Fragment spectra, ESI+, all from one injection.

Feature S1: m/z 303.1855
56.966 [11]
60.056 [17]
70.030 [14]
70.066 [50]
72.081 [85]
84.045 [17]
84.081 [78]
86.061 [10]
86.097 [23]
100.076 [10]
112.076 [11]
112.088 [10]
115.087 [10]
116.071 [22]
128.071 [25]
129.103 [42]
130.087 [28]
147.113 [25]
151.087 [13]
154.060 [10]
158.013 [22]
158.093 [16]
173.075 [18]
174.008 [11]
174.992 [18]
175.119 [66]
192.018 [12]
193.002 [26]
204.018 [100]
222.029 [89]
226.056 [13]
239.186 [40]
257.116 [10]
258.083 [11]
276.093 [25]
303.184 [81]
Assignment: Low-mass fragments fit 84.081 C5H10N+, 72.081 C4H10N+, 70.066 C4H8N+. Possible markers: 84.081 (lysine or pipecolate immonium), 70.066 (proline immonium). No confident formula. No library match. Eluted at 20 s.

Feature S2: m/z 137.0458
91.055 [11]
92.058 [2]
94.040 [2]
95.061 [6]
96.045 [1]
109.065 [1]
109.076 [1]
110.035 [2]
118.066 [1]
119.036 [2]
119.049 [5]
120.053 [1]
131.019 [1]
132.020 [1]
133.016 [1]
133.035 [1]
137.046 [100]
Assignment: Neutral losses: H2O to 119.036, HCN to 110.035, HNCO to 94.040. Peaks explained: 119.036 C5H3N4+, 110.035 C4H4N3O+, 94.040 C4H4N3+. The ion is C5H5N4O+. Eluted at 20 s.

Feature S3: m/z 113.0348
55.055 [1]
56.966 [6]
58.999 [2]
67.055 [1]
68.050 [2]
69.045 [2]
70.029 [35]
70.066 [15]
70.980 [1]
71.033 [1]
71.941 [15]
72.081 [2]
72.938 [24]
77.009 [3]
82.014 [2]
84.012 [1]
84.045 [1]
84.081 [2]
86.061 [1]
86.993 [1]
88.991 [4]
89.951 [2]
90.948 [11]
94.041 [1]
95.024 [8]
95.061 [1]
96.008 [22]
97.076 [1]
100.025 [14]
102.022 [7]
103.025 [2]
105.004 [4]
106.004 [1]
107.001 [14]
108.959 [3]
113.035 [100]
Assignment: Neutral losses: NH3 to 96.008, H2O to 95.024, HNCO to 70.029. Peaks explained: 96.008 C4H2NO2+, 70.029 C3H4NO+. [M+H]+ of C4H4N2O2, probably Uracil, O=c1cc[nH]c(=O)[nH]1. Eluted at 21 s.

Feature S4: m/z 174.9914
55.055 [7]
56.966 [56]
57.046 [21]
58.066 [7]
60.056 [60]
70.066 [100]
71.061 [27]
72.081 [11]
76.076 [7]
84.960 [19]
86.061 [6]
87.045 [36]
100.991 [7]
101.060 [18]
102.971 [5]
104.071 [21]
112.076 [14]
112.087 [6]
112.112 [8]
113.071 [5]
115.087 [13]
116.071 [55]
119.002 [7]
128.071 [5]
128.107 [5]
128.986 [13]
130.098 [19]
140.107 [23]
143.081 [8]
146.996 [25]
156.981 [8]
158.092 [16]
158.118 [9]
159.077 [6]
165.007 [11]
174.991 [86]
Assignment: Neutral losses: CO to 146.996, CH2O2 to 128.986. No confident formula. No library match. Eluted at 21 s.

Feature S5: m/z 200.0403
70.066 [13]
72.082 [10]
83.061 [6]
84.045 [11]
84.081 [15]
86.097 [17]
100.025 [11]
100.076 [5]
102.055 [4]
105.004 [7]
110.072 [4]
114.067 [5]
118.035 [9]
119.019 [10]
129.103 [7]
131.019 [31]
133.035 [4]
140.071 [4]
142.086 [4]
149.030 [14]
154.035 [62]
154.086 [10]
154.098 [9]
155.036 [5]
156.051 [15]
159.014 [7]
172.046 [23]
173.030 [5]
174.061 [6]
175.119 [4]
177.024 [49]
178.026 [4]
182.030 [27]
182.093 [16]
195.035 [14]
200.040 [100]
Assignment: Neutral losses: H2O to 182.030, CO to 172.046, CO2 to 156.051, CH2O2 to 154.035. No confident formula. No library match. Eluted at 22 s.

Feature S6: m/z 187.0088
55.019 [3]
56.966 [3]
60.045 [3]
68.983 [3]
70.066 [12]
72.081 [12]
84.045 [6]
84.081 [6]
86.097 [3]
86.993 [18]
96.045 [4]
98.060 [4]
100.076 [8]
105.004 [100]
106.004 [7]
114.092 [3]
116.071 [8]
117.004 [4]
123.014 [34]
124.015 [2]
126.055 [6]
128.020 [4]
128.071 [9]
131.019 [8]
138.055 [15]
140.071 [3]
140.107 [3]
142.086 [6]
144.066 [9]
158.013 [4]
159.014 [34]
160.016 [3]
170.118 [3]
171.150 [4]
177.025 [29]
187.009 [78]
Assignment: Neutral losses: CO to 159.014. No confident formula. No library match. Eluted at 22 s.

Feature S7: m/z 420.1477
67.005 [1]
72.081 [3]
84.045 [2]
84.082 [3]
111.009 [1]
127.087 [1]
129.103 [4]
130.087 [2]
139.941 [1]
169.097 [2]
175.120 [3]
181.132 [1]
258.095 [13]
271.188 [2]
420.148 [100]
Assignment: Neutral losses: C6H10O5 to 258.095. Ion formula probably C15H27NNaO11+. Eluted at 22 s.

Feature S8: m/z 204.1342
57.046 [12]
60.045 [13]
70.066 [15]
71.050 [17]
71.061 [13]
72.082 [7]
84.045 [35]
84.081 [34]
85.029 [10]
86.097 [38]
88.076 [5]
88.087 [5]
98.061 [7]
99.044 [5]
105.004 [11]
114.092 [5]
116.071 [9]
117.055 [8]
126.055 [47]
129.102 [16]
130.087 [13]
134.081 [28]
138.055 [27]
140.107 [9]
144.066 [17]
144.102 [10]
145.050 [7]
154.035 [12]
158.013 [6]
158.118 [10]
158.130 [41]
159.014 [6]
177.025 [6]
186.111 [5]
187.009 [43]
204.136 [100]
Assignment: Neutral losses: CH2O2 to 158.130, C2H5NO2 to 129.102. C8H18N3O3+; most likely C8H17N3O3 as [M+H]+. No structure assigned. Eluted at 22 s.

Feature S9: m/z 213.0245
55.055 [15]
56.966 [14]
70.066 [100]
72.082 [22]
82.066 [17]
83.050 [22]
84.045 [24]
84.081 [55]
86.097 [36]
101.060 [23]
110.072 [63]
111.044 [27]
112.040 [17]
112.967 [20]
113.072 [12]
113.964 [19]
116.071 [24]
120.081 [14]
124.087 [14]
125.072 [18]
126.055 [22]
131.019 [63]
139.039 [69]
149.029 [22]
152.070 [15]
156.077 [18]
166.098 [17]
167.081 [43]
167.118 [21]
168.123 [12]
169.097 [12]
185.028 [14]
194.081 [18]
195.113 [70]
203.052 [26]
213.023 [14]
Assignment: No confident formula. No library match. Eluted at 23 s.

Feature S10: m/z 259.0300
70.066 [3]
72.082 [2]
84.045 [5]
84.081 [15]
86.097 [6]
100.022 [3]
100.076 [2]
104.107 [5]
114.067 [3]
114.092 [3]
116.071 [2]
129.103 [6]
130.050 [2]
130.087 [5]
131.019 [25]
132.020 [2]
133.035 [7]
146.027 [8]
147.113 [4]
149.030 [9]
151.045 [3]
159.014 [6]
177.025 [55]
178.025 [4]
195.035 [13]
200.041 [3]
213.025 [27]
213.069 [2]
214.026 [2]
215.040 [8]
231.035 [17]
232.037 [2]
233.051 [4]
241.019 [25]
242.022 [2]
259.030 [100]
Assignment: Neutral losses: H2O to 241.019, CO to 231.035, CO2 to 215.040, CH2O2 to 213.025. No confident formula. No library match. Eluted at 23 s.

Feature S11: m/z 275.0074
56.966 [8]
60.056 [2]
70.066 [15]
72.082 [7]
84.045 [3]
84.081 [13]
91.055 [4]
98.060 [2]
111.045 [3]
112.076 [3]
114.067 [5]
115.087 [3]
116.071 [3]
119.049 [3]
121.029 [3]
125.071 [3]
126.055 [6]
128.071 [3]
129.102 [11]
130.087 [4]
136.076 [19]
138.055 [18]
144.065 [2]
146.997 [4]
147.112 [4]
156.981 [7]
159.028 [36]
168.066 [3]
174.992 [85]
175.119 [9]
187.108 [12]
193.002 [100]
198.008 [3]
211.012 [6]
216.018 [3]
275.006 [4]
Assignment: Reads as metal adduct ion. A better scan would help confirm this. Eluted at 24 s.

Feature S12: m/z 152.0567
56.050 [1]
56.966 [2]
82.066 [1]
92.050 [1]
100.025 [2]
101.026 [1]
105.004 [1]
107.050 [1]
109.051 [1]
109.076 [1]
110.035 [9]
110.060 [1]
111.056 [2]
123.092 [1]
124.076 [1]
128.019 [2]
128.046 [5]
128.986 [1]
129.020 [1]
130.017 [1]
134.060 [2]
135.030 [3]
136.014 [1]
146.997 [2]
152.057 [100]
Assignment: Neutral losses: NH3 to 135.030, HNCO to 109.051. The ion is C5H6N5O+. A better scan would help confirm this. Eluted at 24 s.

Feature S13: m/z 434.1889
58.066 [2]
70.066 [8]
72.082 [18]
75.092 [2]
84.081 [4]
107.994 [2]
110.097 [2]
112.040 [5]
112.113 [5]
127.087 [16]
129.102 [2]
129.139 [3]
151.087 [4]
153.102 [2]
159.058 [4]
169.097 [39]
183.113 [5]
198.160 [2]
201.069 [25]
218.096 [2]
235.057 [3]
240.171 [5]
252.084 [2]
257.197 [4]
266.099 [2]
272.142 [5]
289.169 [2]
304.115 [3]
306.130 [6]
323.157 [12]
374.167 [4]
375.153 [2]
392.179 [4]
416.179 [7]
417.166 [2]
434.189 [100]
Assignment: Neutral losses: H2O to 416.179, C2H2O to 392.179. C17H32N5O4S2+; most likely C17H31N5O4S2 as [M+H]+. No structure assigned. Eluted at 24 s.

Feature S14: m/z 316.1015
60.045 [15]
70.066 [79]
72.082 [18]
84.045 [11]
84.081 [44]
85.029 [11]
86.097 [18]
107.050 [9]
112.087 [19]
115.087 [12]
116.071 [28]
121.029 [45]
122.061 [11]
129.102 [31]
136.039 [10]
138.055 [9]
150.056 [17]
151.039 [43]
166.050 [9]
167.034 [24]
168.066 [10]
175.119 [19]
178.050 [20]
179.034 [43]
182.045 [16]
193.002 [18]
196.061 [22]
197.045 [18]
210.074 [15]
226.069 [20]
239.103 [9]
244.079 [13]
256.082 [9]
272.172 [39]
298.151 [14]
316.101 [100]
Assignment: Neutral losses: C2H4O2 to 256.082, C6H12O6 to 136.039. Ion formula probably C11H19NNaO8+. A better scan would help confirm this. Eluted at 25 s.
Ranked candidates for C11H19NO8 [M+Na]+: N-Acetylmuramic Acid, CC(=O)NC1C(O)OC(CO)C(O)C1OC(C)C(=O)O 27%; something else 73%

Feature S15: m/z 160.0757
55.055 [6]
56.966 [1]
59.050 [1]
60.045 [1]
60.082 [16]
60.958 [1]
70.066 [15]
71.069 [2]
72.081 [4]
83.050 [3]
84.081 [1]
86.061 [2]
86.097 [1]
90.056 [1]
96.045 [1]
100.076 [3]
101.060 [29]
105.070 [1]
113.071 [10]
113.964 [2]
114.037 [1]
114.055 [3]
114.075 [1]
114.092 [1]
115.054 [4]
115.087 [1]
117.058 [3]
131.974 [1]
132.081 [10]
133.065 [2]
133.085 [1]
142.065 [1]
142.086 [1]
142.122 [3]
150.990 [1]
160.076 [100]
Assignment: Neutral losses: CO to 132.081, CH3NO to 115.054. C10H10NO+; most likely C10H9NO as [M+H]+. No structure assigned. Eluted at 25 s.

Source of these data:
Organism: Rattus norvegicus
Instrument: Q Exactive
Extract: methanol-water methanol-water (1:1)
Method: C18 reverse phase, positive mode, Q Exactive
Time: time point 2
Latitude and longitude as deposited: 42.06 N, 87.67 W
Strain: Sprague Dawley
Treatment: control diet
Material: feces
Study: ONR Primary - Stool and Plasma
Accession: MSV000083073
